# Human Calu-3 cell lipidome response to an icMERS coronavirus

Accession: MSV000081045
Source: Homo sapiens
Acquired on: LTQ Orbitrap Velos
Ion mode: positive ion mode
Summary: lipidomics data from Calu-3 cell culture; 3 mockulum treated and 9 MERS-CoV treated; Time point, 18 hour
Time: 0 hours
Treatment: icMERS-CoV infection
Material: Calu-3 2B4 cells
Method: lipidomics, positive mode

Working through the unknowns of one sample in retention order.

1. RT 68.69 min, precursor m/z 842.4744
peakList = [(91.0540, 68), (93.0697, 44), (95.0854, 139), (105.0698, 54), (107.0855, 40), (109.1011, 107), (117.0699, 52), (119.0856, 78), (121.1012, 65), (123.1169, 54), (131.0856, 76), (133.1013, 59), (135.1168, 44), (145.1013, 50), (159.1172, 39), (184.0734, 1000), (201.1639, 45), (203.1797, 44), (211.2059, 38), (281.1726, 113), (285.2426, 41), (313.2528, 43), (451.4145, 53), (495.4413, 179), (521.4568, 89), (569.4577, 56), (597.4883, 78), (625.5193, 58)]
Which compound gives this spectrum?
Low-mass fragments fit 145.1013 C11H13+, 133.1013 C10H13+, 131.0856 C10H11+, 123.1169 C9H15+, 121.1012 C9H13+, 119.0856 C9H11+, 117.0699 C9H9+, 109.1011 C8H13+, 105.0698 C8H9+, 95.0854 C7H11+, 91.0540 C7H7+. Formula: undetermined. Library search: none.

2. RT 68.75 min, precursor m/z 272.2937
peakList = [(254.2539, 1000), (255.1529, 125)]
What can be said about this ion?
Tentative composition C17H38NO+. This scan alone may not settle the call. Some main peaks are unassigned, so the spectrum may be mixed.

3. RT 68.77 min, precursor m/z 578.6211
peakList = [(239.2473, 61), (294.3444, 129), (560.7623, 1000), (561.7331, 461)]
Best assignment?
Ion formula C39H80NO+; adduct and structure open. This scan alone may not settle the call.

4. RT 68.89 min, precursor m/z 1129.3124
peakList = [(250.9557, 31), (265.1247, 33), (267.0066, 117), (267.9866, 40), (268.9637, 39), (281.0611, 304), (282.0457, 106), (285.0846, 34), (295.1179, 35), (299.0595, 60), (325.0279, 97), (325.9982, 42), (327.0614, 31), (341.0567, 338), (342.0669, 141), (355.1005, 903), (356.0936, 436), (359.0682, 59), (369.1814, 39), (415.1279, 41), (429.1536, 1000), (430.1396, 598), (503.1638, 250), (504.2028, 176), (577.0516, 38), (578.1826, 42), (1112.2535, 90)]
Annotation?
Reads as siloxane background ion. This scan alone may not settle the call.

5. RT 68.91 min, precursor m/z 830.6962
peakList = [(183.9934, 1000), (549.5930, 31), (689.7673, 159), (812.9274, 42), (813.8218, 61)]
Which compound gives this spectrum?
Tentative composition C48H97NO7P+. This scan alone may not settle the call.

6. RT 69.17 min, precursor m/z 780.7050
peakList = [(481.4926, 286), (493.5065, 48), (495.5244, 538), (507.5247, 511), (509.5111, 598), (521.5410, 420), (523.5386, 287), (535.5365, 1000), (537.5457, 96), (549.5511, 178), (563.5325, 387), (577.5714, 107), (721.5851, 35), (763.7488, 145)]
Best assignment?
Tentative composition C48H94NO6+. This scan alone may not settle the call.

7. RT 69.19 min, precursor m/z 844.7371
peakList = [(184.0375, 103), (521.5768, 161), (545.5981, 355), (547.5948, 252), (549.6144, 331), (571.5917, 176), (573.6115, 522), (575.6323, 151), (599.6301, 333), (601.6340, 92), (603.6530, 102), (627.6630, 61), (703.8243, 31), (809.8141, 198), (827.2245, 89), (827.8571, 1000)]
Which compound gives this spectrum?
Tentative composition C53H98NO6+.

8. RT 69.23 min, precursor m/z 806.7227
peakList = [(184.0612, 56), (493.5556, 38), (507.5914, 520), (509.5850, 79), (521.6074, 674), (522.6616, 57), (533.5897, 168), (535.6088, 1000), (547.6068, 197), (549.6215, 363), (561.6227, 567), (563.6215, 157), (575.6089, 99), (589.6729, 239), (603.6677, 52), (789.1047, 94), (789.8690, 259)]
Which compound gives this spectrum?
Ion formula C50H96NO6+; adduct and structure open. This scan alone may not settle the call.

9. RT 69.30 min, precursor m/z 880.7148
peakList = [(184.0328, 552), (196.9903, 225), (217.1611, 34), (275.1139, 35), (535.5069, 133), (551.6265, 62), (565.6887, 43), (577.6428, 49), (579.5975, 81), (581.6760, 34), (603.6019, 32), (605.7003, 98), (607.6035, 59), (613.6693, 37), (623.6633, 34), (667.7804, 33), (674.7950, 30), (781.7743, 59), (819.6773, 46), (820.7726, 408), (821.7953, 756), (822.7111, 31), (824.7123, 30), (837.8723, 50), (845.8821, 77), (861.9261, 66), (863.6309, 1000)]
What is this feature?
Tentative composition C52H99NO7P+. This scan alone may not settle the call. Some main peaks are unassigned, so the spectrum may be mixed.

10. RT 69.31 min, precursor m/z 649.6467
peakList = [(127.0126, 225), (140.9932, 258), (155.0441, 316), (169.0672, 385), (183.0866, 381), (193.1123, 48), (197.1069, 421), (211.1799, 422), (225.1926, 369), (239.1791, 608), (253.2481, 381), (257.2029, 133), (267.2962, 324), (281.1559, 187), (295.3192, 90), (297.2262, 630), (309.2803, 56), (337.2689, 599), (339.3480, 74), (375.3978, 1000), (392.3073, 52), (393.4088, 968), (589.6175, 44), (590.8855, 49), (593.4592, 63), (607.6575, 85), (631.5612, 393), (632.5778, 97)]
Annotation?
Tentative composition C43H85O3+.

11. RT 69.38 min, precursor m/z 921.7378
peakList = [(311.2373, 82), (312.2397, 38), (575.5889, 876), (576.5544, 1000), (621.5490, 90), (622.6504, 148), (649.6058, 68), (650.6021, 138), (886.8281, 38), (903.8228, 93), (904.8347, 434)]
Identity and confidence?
Tentative composition C54H102N2O7P+. Another ion of the same compound would help confirm this.

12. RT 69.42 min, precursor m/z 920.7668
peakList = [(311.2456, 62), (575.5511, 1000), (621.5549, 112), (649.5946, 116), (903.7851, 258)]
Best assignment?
Tentative composition C59H102NO6+. This scan alone may not settle the call.

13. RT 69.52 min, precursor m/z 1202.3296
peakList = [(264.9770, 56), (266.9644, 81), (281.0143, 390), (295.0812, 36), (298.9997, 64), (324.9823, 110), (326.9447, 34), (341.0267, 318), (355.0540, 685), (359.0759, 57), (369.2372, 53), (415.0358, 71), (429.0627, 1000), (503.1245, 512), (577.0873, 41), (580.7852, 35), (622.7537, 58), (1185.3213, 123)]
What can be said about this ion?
Reads as siloxane background ion. This scan alone may not settle the call.

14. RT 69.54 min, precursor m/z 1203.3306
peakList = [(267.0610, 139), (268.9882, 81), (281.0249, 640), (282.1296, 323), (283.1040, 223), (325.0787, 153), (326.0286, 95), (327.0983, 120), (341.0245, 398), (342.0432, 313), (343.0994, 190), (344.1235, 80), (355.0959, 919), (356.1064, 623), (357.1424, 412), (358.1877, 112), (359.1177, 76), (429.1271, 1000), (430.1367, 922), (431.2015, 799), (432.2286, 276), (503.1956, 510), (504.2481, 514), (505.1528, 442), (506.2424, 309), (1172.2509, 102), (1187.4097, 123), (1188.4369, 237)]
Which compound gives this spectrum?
Reads as siloxane background ion. This scan alone may not settle the call.

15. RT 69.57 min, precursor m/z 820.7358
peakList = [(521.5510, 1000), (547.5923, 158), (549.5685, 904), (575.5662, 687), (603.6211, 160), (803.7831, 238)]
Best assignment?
Ion formula C51H98NO6+; adduct and structure open. Likely class: Glycerolipids. This scan alone may not settle the call.

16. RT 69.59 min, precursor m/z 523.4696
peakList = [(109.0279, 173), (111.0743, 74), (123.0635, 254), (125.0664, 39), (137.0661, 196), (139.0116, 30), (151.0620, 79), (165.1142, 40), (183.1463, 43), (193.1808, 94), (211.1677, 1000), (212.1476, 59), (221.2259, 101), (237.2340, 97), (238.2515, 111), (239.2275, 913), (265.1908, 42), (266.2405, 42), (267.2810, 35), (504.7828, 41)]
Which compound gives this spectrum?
Ion formula C33H63O4+; adduct and structure open. This scan alone may not settle the call.

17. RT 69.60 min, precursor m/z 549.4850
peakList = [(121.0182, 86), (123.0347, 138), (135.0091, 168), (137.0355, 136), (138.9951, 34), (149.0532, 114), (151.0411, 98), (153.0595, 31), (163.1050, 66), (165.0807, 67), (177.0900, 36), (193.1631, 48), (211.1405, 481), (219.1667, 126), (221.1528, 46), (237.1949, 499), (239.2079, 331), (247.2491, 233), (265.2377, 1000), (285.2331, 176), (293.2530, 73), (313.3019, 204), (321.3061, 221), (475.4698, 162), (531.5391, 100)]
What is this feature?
Ion formula C35H65O4+; adduct and structure open. This scan alone may not settle the call.

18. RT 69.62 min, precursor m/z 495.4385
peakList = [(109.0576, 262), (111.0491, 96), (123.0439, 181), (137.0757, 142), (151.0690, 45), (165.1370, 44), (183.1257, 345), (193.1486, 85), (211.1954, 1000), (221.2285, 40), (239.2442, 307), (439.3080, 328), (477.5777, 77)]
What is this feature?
Ion formula C31H59O4+; adduct and structure open. This scan alone may not settle the call.

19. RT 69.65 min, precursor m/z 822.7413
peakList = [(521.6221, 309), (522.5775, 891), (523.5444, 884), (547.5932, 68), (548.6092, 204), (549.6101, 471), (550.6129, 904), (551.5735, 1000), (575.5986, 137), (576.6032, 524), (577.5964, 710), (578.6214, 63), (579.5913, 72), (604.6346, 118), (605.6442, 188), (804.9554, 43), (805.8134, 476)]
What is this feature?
Tentative composition C51H98NO6+. The selected precursor is its M+2 isotope peak.
